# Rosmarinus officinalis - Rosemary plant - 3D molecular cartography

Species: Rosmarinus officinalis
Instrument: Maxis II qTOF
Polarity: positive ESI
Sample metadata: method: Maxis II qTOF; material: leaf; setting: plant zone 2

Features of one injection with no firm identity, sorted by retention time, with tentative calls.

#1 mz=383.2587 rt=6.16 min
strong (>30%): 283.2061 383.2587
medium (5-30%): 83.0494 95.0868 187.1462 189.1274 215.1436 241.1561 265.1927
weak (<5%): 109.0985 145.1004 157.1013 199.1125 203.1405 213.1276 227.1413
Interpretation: Ion formula probably C25H35O3+.
Peak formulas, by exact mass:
- m/z 383.2587 precursor
- m/z 283.2061 C20H27O+
- m/z 265.1927 C20H25+
- m/z 241.1561 C17H21O+
- m/z 215.1436 C15H19O+
- m/z 213.1276 C15H17O+
- m/z 199.1125 C14H15O+
- m/z 189.1274 C13H17O+
- m/z 187.1462 C14H19+
- m/z 95.0868 C7H11+
- m/z 83.0494 C5H7O+

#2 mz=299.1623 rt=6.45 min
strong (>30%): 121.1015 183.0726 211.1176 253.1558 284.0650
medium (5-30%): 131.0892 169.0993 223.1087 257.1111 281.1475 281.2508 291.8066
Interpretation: Losses from the precursor: CH2O2 to 253.1558. Fragments with one fitting formula: 121.1015 C9H13+.

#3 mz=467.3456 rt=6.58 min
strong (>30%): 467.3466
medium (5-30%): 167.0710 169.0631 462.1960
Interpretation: Ion formula probably C29H48NaO3+. This ion alone may not settle the call.
Peak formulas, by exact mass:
- m/z 467.3466 precursor
- m/z 167.0710 C9H11O3+

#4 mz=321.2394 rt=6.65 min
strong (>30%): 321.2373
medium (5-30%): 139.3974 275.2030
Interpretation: Ion formula probably C18H34NaO3+. This ion alone may not settle the call.

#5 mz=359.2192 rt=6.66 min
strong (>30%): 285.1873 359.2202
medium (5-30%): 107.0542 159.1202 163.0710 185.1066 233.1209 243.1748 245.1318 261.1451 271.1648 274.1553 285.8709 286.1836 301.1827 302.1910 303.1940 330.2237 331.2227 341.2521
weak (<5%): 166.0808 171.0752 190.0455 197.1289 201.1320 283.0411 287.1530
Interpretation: The ion is C22H31O4+. A better scan would help confirm this.

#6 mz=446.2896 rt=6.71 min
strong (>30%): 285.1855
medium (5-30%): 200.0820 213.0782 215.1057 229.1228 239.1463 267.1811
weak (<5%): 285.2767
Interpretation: Ion formula probably C26H40NO5+.
Peak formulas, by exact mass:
- m/z 285.1855 C19H25O2+
- m/z 229.1228 C15H17O2+
- m/z 215.1057 C14H15O2+

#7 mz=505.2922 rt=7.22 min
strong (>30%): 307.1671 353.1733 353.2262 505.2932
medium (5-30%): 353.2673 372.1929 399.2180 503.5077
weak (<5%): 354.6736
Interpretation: Formula candidates: C32H41O5+ 0.18.

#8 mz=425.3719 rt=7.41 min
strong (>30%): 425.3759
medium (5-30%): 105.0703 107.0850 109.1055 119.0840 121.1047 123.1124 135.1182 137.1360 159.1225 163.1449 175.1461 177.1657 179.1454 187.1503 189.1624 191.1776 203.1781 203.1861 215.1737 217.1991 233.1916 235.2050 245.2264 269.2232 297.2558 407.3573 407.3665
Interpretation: Fragments with one fitting formula: 159.1225 C6H15N4O+, 105.0703 C8H9+.
